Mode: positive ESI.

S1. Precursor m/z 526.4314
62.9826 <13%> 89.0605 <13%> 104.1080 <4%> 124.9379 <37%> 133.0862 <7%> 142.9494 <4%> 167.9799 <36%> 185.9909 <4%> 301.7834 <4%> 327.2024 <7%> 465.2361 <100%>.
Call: Ion formula C27H60NO8+; adduct and structure open. A better scan would help confirm this. Some main peaks are unassigned, so the spectrum may be mixed. The spectrum may be mixed. RT = 143 s Energy setting: 40.

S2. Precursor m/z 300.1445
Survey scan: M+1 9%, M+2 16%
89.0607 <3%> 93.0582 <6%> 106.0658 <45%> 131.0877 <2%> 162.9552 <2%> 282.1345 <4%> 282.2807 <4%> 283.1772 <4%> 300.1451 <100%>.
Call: Formula candidates: C14H22NO6+ (56% of fragment height). Top candidate: [M+H]+ of C14H21NO6. Assuming C14H22NO6+: main product ions: 282.1345 C14H20NO5+, 106.0658 C7H8N+, 89.0607 C4H9O2+. RT = 140 s Energy setting: 40.

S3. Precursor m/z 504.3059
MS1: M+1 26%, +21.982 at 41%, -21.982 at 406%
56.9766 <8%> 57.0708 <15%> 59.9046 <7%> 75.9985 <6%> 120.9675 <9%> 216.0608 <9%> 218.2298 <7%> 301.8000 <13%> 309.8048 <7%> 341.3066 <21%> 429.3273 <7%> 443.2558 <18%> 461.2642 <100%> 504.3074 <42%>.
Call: Ion formula C23H48NNaO7P+; adduct and structure open. A better scan would help confirm this. RT = 140 s Energy setting: 40.

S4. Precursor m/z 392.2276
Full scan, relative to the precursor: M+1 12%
69.0343 <11%>(C4H5O+) 113.0603 <100%>(C6H9O2+) 149.0240 <4%>(C8H5O3+).
Call: [M+NH4]+ of C18H30O8; a weak lead is C=C(C)C(=O)OCCOCCOCCOCCOCCOC(=O)C(=C)C or something close to it. RT = 139 s Energy setting: 40.
Chance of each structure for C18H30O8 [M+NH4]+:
- 0.37 C=C(C)C(=O)OCCOCCOCCOCCOCCOC(=O)C(=C)C
- 0.63 not listed

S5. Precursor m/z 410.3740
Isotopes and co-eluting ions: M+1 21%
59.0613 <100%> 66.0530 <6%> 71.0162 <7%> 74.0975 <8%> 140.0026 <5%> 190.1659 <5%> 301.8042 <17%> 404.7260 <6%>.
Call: Low-mass fragments fit 59.0613 C2H7N2+. Formula candidates: C24H48N3O2+ (34% of fragment height). RT = 141 s Energy setting: 40.

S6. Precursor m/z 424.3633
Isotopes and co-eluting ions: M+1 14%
88.1128 <100%> 89.0606 <44%> 133.0874 <19%> 147.1781 <14%> 239.1497 <50%>(C10H23O6+ (loss of C12H27N)) 301.7726 <41%> 301.8163 <45%>.
Call: Tentative composition C22H50NO6+. Class: Organooxygen compounds. RT = 143 s Energy setting: 40.

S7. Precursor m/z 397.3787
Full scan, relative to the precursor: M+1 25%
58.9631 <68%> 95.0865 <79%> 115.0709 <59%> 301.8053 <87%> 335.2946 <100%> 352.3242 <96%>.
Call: Tentative composition C24H49N2O2+. A better scan would help confirm this. RT = 142 s Energy setting: 40.

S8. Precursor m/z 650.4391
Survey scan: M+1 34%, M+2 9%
60.0818 <7%>(C3H10N+) 86.0972 <29%>(C5H12N+) 125.0003 <20%>(C2H6O4P+) 184.0737 <100%>(C5H15NO4P+) 650.4395 <7%>(C33H65NO9P+ precursor).
Call: Probably PC 25:1;O, C33H65NO9P, as [M]+. RT = 142 s Energy setting: 40.

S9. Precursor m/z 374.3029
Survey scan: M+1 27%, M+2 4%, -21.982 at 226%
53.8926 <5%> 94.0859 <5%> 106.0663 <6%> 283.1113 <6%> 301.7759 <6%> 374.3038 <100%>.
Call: Ion formula C22H41NNaO2+; adduct and structure open. Another ion of the same compound would help confirm this. RT = 141 s Energy setting: 40.

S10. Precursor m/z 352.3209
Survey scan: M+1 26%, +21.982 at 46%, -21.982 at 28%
55.0552 <22%>(C4H7+) 57.0710 <47%>(C4H9+) 67.0552 <59%>(C5H7+) 69.0708 <24%>(C5H9+) 79.0555 <16%>(C6H7+) 81.0708 <100%>(C6H9+) 83.0861 <19%>(C6H11+) 93.0707 <17%>(C7H9+) 95.0861 <63%>(C7H11+) 97.1022 <15%>(C7H13+) 105.0706 <14%>(C8H9+) 107.0869 <15%>(C8H11+) 109.1020 <34%>(C8H13+) 123.1178 <19%>(C9H15+) 129.9782 <13%> 248.9461 <15%> 271.0692 <12%> 301.8029 <21%> 315.9647 <12%> 317.2866 <18%>(C22H37O+ (loss of H2O + NH3)) 335.2950 <89%> 352.3216 <14%>(C22H42NO2+ precursor).
Call: C22H42NO2+; most likely C22H38O2 as [M+NH4]+. No structure assigned. RT = 139 s Energy setting: 40.

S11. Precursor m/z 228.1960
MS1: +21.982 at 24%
51.0355 <11%> 53.0394 <17%>(C4H5+ (loss of C9H21NO2)) 55.0552 <30%>(C4H7+ (loss of C9H19NO2)) 67.0551 <54%>(C5H7+ (loss of C8H19NO2)) 69.0707 <33%>(C5H9+ (loss of C8H17NO2)) 77.9828 <12%> 81.0709 <56%>(C6H9+ (loss of C7H17NO2)) 83.0865 <33%>(C6H11+ (loss of C7H15NO2)) 93.0704 <11%>(C7H9+ (loss of C6H17NO2)) 95.0502 <14%>(C6H7O+ (loss of C7H19NO)) 95.0862 <100%>(C7H11+ (loss of C6H15NO2)) 97.1016 <15%>(C7H13+ (loss of C6H13NO2)) 106.0658 <57%>(C7H8N+ (loss of C6H18O2)) 109.1018 <43%>(C8H13+ (loss of C5H13NO2)) 141.0009 <46%> 153.9998 <11%> 175.1484 <48%>(C13H19+ (loss of 2 H2O + NH3)) 186.0588 <49%> 193.1589 <29%> 205.8004 <13%> 228.1965 <11%>(C13H26NO2+ precursor).
Call: C13H26NO2+; most likely C13H25NO2 as [M+H]+. No structure assigned. RT = 139 s Energy setting: 40.

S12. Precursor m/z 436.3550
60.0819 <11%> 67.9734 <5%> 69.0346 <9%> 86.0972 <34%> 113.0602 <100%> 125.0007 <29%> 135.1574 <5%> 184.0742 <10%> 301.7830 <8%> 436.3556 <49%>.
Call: Ion formula C23H51NO4P+; adduct and structure open. The spectrum may be mixed. RT = 138 s Energy setting: 40.

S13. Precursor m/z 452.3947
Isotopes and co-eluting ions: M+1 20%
68.0376 <24%> 89.0605 <100%> 133.0864 <34%> 239.1495 <76%>(C10H23O6+) 301.7905 <43%>.
Call: [M+NH4]+ of C24H50O6; a weak lead is CCCCCCCCCCCCCCOCCOCCOCCOCCOCCO or something close to it. RT = 140 s Energy setting: 40.
Chance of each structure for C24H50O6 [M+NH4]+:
- 0.51 CCCCCCCCCCCCCCOCCOCCOCCOCCOCCO
- 0.49 not listed

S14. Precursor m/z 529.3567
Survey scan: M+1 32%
81.0457 <13%>(C4H5N2+) 118.0393 <4%> 122.0717 <100%>(C6H8N3+) 126.0380 <15%>(C6H8NS+) 130.1159 <5%> 161.9005 <4%> 301.7961 <8%> 321.3398 <5%> 408.2951 <9%>(C24H42NO2S+ (loss of C6H7N3)).
Call: C30H49N4O2S+; most likely C30H49N4O2S as [M]+. No structure assigned. RT = 140 s Energy setting: 40.
Chance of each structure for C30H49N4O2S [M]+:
- 0.14 CCCCCCCCC=CCCCCCCCC(=O)OCCc1sc[n+](Cc2cnc(C)nc2N)c1C (in silico)
- 0.86 not listed

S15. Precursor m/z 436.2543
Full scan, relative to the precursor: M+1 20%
69.0344 <16%>(C4H5O+) 86.0973 <13%> 113.0602 <100%>(C6H9O2+) 125.0003 <11%> 301.7856 <5%>.
Call: [M+NH4]+ of C20H34O9; best candidate, uncertain: C=C(C)C(=O)OCCOCCOCCOCCOCCOCCOC(=O)C(=C)C. A better scan would help confirm this. RT = 142 s Energy setting: 40.
Chance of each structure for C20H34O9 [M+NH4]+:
- 0.56 C=C(C)C(=O)OCCOCCOCCOCCOCCOCCOC(=O)C(=C)C
- 0.44 not listed

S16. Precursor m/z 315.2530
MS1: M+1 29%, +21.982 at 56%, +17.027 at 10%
69.0709 <38%>(C5H9+) 79.0550 <20%>(C6H7+) 81.0707 <26%>(C6H9+) 93.0706 <34%>(C7H9+) 121.1014 <60%>(C9H13+ (loss of C9H22O4)) 135.0036 <16%> 139.1120 <76%>(C9H15O+ (loss of C9H20O3)) 185.1176 <21%>(C10H17O3+ (loss of C8H18O)) 203.1282 <100%>(C10H19O4+ (loss of C8H16)) 259.1910 <38%> 301.7730 <37%> 301.8093 <35%>.
Call: [M+H]+ of C18H34O4; best candidate, uncertain: Dibutyl sebacate, CCCCOC(=O)CCCCCCCCC(=O)OCCCC. RT = 140 s Energy setting: 40.
Chance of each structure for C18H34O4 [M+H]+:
- 0.67 Dibutyl sebacate, CCCCOC(=O)CCCCCCCCC(=O)OCCCC
- 0.04 1-O-butyl 10-O-(2-methylpropyl) decanedioate, CCCCOC(=O)CCCCCCCCC(=O)OCC(C)C
- 0.29 not listed

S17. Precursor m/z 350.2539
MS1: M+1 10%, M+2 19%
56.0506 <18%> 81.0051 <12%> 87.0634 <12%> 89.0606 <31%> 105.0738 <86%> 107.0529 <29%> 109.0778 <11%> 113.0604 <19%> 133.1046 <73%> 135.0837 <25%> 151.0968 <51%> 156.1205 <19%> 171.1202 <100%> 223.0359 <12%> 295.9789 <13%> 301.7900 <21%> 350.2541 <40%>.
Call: Low-mass fragments fit 113.0604 C6H9O2+, 89.0606 C4H9O2+. RT = 141 s Energy setting: 40.

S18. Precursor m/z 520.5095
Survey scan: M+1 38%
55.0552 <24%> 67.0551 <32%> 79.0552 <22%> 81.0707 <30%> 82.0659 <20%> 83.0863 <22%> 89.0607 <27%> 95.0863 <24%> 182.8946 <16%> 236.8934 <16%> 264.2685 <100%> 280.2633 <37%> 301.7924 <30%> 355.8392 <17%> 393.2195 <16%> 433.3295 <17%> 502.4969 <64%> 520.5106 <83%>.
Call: Ion formula C34H66NO2+; adduct and structure open. A better scan would help confirm this. RT = 140 s Energy setting: 40.

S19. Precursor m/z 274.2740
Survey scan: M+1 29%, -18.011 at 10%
57.0707 <8%>(C4H9+) 70.0660 <9%>(C4H8N+) 75.0071 <3%> 88.0767 <11%>(C4H10NO+ (loss of C12H26O)) 274.2745 <100%>(C16H36NO2+ precursor).
Call: [M+H]+ of C16H35NO2; a weak lead is Lauryldiethanolamine, CCCCCCCCCCCCN(CCO)CCO or something close to it. RT = 141 s Energy setting: 40.
Chance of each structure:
- 0.48 Lauryldiethanolamine, CCCCCCCCCCCCN(CCO)CCO as [M+H]+
- 0.19 Palmitic acid, CCCCCCCCCCCCCCCC(=O)O as [M+NH4]+
- 0.33 not listed

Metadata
Organism or sample type: Homo sapiens; Rickettsia parkeri
Acquired on: Thermo Q Exactive HF hybrid Orbitrap
Study design: Human A549 lung cells were infected with the obligate intracellular bacterium Rickettsia parkeri or mock-infected, and analysed by metabolomics and lipidomics after 4 days. The aim was to find host metabolic pathways depleted in infected cells that match pathways predicted to be lost in Rickettsiaceae.
Time: 4 days
Material: A549 cells
Strain: A549
Treatment: Rickettsia parkeri infection
Data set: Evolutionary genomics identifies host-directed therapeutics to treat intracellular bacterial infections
